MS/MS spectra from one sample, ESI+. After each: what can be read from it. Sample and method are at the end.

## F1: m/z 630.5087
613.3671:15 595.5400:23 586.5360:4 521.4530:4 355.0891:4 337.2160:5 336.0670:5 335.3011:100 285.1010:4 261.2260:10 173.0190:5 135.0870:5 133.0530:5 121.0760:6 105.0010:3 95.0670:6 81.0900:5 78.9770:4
Ion formula probably C39H68NO5+. This scan alone may not settle the call. Much of the strong signal is not assigned to this ion. RT 10.5 min.

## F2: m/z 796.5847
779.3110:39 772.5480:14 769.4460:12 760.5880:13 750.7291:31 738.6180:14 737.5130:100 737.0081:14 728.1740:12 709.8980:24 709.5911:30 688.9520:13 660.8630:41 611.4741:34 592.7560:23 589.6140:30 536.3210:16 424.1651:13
Ion formula probably C45H83NO8P+. RT 10.5 min.

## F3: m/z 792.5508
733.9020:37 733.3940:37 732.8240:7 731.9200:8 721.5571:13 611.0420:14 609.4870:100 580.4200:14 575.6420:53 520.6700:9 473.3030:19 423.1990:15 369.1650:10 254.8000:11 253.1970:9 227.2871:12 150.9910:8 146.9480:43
Ion formula probably C43H80NNaO8P+. This ion alone may not settle the call. RT 10.5 min.

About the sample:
Organism or sample type: Komagataella phaffii
Instrument: Orbitrap ID-X
Sample metadata: method: reverse phase, positive mode, MSn (MS3) on Orbitrap ID-X; material: yeast cells
Dataset: Komagataella phaffii lipids RP IDX
